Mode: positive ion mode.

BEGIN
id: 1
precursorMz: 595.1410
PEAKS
85.035/30
177.112/35
287.054/999 = C15H11O6+
288.057/189
449.108/500 = C21H21O11+
450.106/120
450.253/35
451.120/35
END
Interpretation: Ion C30H27O13+, likely [M+H]+ of C30H26O13; structure open. Estimated probability 0.72. Retention 5.7 min.
Chance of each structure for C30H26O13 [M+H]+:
  Tiliroside, O=C(C=Cc1ccc(O)cc1)OCC1OC(Oc2c(-c3ccc(O)cc3)oc3cc(O)cc(O)c3c2=O)C(O)C(O)C1O 10%
  buddlenoid A, O=C(C=Cc1ccc(O)cc1)OCC1OC(Oc2cc(O)c3c(=O)c(O)c(-c4ccc(O)cc4)oc3c2)C(O)C(O)C1O 5%
  O=C(C=Cc1ccc(O)cc1)OCC1OC(Oc2cc3c(O)cc(=O)cc-3oc2-c2ccc(O)c(O)c2)C(O)C(O)C1O 4%
  7-O-(4-Hydroxycinnamoyl) astragalin, O=C(C=Cc1ccc(O)cc1)Oc1cc(O)c2c(=O)c(OC3OC(CO)C(O)C(O)C3O)c(-c3ccc(O)cc3)oc2c1 3%
  not listed 78%

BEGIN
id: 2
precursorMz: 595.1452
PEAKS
71.048/53 = C4H7O+
85.029/100 = C4H5O2+
129.055/92 = C6H9O3+
147.068/34
287.055/999 = C15H11O6+
288.061/223
449.112/425 = C21H21O11+
450.118/113
450.186/45
595.145/33 = C30H27O13+ precursor
END
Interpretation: Ion C30H27O13+, likely [M+H]+ of C30H26O13; structure open. Likely class: Flavonoids. Estimated probability 0.73. Retention 5.7 min.
Chance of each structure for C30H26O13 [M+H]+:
  Tiliroside, O=C(C=Cc1ccc(O)cc1)OCC1OC(Oc2c(-c3ccc(O)cc3)oc3cc(O)cc(O)c3c2=O)C(O)C(O)C1O 10%
  buddlenoid A, O=C(C=Cc1ccc(O)cc1)OCC1OC(Oc2cc(O)c3c(=O)c(O)c(-c4ccc(O)cc4)oc3c2)C(O)C(O)C1O 5%
  O=C(C=Cc1ccc(O)cc1)OCC1OC(Oc2cc3c(O)cc(=O)cc-3oc2-c2ccc(O)c(O)c2)C(O)C(O)C1O 4%
  7-O-(4-Hydroxycinnamoyl) astragalin, O=C(C=Cc1ccc(O)cc1)Oc1cc(O)c2c(=O)c(OC3OC(CO)C(O)C(O)C3O)c(-c3ccc(O)cc3)oc2c1 3%
  not listed 78%

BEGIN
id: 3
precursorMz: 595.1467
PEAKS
71.051/47 = C4H7O+
85.028/75 = C4H5O2+
121.104/22
129.056/47 = C6H9O3+
287.054/999 = C15H11O6+
288.061/164
289.062/23
449.108/477 = C21H21O11+
450.108/120
586.423/23
END
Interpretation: Ion C30H27O13+, likely [M+H]+ of C30H26O13; structure open. Likely class: Flavonoids. Estimated probability 0.73. Retention 5.8 min.
Chance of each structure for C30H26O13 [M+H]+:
  Tiliroside, O=C(C=Cc1ccc(O)cc1)OCC1OC(Oc2c(-c3ccc(O)cc3)oc3cc(O)cc(O)c3c2=O)C(O)C(O)C1O 10%
  buddlenoid A, O=C(C=Cc1ccc(O)cc1)OCC1OC(Oc2cc(O)c3c(=O)c(O)c(-c4ccc(O)cc4)oc3c2)C(O)C(O)C1O 5%
  O=C(C=Cc1ccc(O)cc1)OCC1OC(Oc2cc3c(O)cc(=O)cc-3oc2-c2ccc(O)c(O)c2)C(O)C(O)C1O 4%
  7-O-(4-Hydroxycinnamoyl) astragalin, O=C(C=Cc1ccc(O)cc1)Oc1cc(O)c2c(=O)c(OC3OC(CO)C(O)C(O)C3O)c(-c3ccc(O)cc3)oc2c1 3%
  not listed 78%

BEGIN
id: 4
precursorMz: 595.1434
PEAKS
85.027/117 = C4H5O2+
129.053/30
286.762/28
287.054/999 = C15H11O6+
287.140/36
288.061/158
289.062/27
449.106/530
450.108/147
451.115/29
END
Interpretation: Ion C30H27O13+, likely [M+H]+ of C30H26O13; structure open. Estimated probability 0.73. Retention 5.8 min.
Chance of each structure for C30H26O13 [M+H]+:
  Tiliroside, O=C(C=Cc1ccc(O)cc1)OCC1OC(Oc2c(-c3ccc(O)cc3)oc3cc(O)cc(O)c3c2=O)C(O)C(O)C1O 10%
  buddlenoid A, O=C(C=Cc1ccc(O)cc1)OCC1OC(Oc2cc(O)c3c(=O)c(O)c(-c4ccc(O)cc4)oc3c2)C(O)C(O)C1O 5%
  O=C(C=Cc1ccc(O)cc1)OCC1OC(Oc2cc3c(O)cc(=O)cc-3oc2-c2ccc(O)c(O)c2)C(O)C(O)C1O 4%
  7-O-(4-Hydroxycinnamoyl) astragalin, O=C(C=Cc1ccc(O)cc1)Oc1cc(O)c2c(=O)c(OC3OC(CO)C(O)C(O)C3O)c(-c3ccc(O)cc3)oc2c1 3%
  not listed 78%

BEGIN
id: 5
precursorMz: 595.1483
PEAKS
85.030/109 = C4H5O2+
129.049/32
147.066/37
287.055/999 = C15H11O6+
288.060/139
289.060/30
449.107/504
450.104/146
450.168/65
595.154/46
END
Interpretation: Ion C30H27O13+, likely [M+H]+ of C30H26O13; structure open. Likely class: Flavonoids. Estimated probability 0.72. Retention 5.8 min.
Chance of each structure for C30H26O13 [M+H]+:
  Tiliroside, O=C(C=Cc1ccc(O)cc1)OCC1OC(Oc2c(-c3ccc(O)cc3)oc3cc(O)cc(O)c3c2=O)C(O)C(O)C1O 10%
  buddlenoid A, O=C(C=Cc1ccc(O)cc1)OCC1OC(Oc2cc(O)c3c(=O)c(O)c(-c4ccc(O)cc4)oc3c2)C(O)C(O)C1O 5%
  O=C(C=Cc1ccc(O)cc1)OCC1OC(Oc2cc3c(O)cc(=O)cc-3oc2-c2ccc(O)c(O)c2)C(O)C(O)C1O 4%
  7-O-(4-Hydroxycinnamoyl) astragalin, O=C(C=Cc1ccc(O)cc1)Oc1cc(O)c2c(=O)c(OC3OC(CO)C(O)C(O)C3O)c(-c3ccc(O)cc3)oc2c1 3%
  not listed 78%

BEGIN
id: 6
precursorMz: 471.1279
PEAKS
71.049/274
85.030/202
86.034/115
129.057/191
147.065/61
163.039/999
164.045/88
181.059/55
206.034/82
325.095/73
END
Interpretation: Reads as metal adduct ion. Estimated probability 0.58. Retention 5.9 min.

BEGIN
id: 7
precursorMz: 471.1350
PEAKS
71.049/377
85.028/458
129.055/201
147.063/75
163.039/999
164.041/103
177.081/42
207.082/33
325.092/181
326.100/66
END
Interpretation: Reads as metal adduct ion. Estimated probability 0.58. Retention 6.0 min.

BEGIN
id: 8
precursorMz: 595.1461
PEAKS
71.048/84 = C4H7O+
85.029/104 = C4H5O2+
129.053/90 = C6H9O3+
145.051/56 = C6H9O4+
147.073/34
287.055/999 = C15H11O6+
288.057/295
417.136/40
449.121/43 = C25H21O8+
450.104/35
END
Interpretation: Tentatively Tiliroside, O=C(C=Cc1ccc(O)cc1)OCC1OC(Oc2c(-c3ccc(O)cc3)oc3cc(O)cc(O)c3c2=O)C(O)C(O)C1O or a related isomer (C30H26O13, [M+H]+). Likely class: Flavonoids. Estimated probability 0.65. Retention 6.0 min.
Chance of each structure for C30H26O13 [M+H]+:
  Tiliroside, O=C(C=Cc1ccc(O)cc1)OCC1OC(Oc2c(-c3ccc(O)cc3)oc3cc(O)cc(O)c3c2=O)C(O)C(O)C1O 38%
  not listed 62%

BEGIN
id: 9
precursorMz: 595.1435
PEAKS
71.047/74
85.027/121 = C4H5O2+
127.035/21
129.058/111
145.051/45 = C6H9O4+
147.062/44
287.057/999 = C15H11O6+
288.060/167
289.058/31
449.113/42 = C21H21O11+
END
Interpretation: Ion C30H27O13+, likely [M+H]+ of C30H26O13; structure open. Estimated probability 0.71. Retention 6.0 min.
Chance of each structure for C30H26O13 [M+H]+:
  Tiliroside, O=C(C=Cc1ccc(O)cc1)OCC1OC(Oc2c(-c3ccc(O)cc3)oc3cc(O)cc(O)c3c2=O)C(O)C(O)C1O 10%
  buddlenoid A, O=C(C=Cc1ccc(O)cc1)OCC1OC(Oc2cc(O)c3c(=O)c(O)c(-c4ccc(O)cc4)oc3c2)C(O)C(O)C1O 5%
  O=C(C=Cc1ccc(O)cc1)OCC1OC(Oc2cc3c(O)cc(=O)cc-3oc2-c2ccc(O)c(O)c2)C(O)C(O)C1O 4%
  7-O-(4-Hydroxycinnamoyl) astragalin, O=C(C=Cc1ccc(O)cc1)Oc1cc(O)c2c(=O)c(OC3OC(CO)C(O)C(O)C3O)c(-c3ccc(O)cc3)oc2c1 3%
  not listed 78%

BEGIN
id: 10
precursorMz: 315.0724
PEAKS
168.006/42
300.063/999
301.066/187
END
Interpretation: Reads as metal adduct ion. Estimated probability 0.62. Retention 12.0 min.

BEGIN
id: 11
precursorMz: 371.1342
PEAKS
67.056/189
95.049/999 = C6H7O+
231.068/338
243.060/160
244.075/143 = C17H10NO+
245.079/243
279.099/155 = C13H15N2O5+ loss of C5H4N2
293.107/172
311.128/207
339.125/343
END
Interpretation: Ion formula probably C18H19N4O5+. Estimated probability 0.52. Retention 12.0 min.

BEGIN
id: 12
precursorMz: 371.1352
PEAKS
67.055/139 = C5H7+
95.049/999 = C6H7O+
231.066/416 = C13H11O4+
243.067/133
245.084/258 = C15H9N4+
265.119/134
279.100/133
293.121/170
311.129/175
339.122/398
END
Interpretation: Ion formula probably C18H19N4O5+. Estimated probability 0.52. Retention 12.0 min.

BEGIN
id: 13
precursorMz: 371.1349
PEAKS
67.054/138 = C5H7+
95.049/999 = C6H7O+
231.064/384 = C13H11O4+
243.064/139
244.074/156 = C17H10NO+
245.081/207
279.103/146
293.118/144
311.128/207
339.122/426
END
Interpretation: Ion formula probably C18H19N4O5+. Estimated probability 0.52. Retention 12.1 min.

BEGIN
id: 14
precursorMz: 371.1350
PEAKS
67.054/192 = C5H7+
95.049/999 = C6H7O+
231.065/408 = C13H11O4+
243.066/127
244.075/136 = C17H10NO+
245.081/223
279.101/168
293.117/148
311.127/239
339.123/411
END
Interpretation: Ion formula probably C18H19N4O5+. Estimated probability 0.52. Retention 12.1 min.

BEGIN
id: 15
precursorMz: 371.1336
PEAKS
67.054/165 = C5H7+
95.049/999 = C6H7O+
231.066/334 = C13H11O4+
244.074/137
245.080/241
265.123/91
279.104/128
293.118/188
311.127/238
339.123/304
END
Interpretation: Ion formula probably C18H19N4O5+. Estimated probability 0.52. Retention 12.1 min.

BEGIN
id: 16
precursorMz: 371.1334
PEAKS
67.054/153 = C5H7+
95.049/999 = C6H7O+
231.065/357 = C13H11O4+
243.064/118
244.077/100 = C17H10NO+
245.078/184 = C14H13O4+
265.118/104
293.118/149
311.125/231
339.123/310
END
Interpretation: Ion formula probably C18H19N4O5+. Estimated probability 0.52. Retention 12.1 min.

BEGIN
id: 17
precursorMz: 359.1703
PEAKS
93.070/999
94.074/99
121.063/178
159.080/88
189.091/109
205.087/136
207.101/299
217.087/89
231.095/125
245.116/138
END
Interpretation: Reads as calcium adduct ion (CaC17H32O3Cl+). Estimated probability 0.51. Retention 12.8 min.

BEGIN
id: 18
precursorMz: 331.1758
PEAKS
95.086/279 = C7H11+
161.098/147 = C11H13O+
177.091/999 = C11H13O2+
178.093/197
189.088/122
203.072/134
203.107/166 = C13H15O2+
243.137/380
253.160/152
271.167/315
END
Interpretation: Ion formula probably C16H27O7+. The call may need more than this one scan. Estimated probability 0.54. Retention 14.2 min.

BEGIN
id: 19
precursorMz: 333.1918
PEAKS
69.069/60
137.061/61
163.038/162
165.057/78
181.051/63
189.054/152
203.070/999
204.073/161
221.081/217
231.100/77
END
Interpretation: Reads as metal adduct ion. Estimated probability 0.58. Retention 14.4 min.

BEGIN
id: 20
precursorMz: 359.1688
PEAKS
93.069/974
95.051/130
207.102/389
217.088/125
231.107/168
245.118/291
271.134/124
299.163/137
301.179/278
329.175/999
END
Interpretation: Reads as metal adduct ion. Estimated probability 0.53. Retention 14.5 min.

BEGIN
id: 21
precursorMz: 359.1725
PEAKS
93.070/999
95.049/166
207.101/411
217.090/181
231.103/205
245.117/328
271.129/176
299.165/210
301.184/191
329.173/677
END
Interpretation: Reads as calcium adduct ion (CaC17H32O3Cl+). Estimated probability 0.51. Retention 14.5 min.

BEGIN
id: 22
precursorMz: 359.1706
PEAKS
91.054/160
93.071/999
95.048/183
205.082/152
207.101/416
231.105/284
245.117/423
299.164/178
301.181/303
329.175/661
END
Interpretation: Reads as metal adduct ion. Estimated probability 0.53. Retention 14.5 min.

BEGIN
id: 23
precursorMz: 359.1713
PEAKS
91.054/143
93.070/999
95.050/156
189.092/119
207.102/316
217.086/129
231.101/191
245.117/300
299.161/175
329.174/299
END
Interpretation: Reads as calcium adduct ion (CaC17H32O3Cl+). Estimated probability 0.51. Retention 14.5 min.

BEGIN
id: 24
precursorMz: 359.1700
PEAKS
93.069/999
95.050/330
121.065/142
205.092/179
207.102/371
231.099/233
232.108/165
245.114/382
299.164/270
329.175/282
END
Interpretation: Reads as calcium adduct ion (CaC17H32O3Cl+). Estimated probability 0.51. Retention 14.6 min.

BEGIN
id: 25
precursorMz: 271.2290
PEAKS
81.069/999 = C6H9+
95.086/629 = C7H11+
105.069/538 = C8H9+
107.085/770 = C8H11+
109.101/829 = C8H13+
119.085/583 = C9H11+
121.101/516 = C9H13+
147.118/542 = C11H15+
161.133/624
215.179/491
END
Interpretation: Ion formula probably C16H31O3+. Estimated probability 0.56. Retention 16.4 min.

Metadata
Organism: Eremophila rugosa
MS platform: micrOTOF-Q II
Preparation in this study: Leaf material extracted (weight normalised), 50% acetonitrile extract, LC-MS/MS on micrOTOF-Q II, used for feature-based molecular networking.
Phylogenetic clade: h14
Material: leaf extract
Setting: eremean
Data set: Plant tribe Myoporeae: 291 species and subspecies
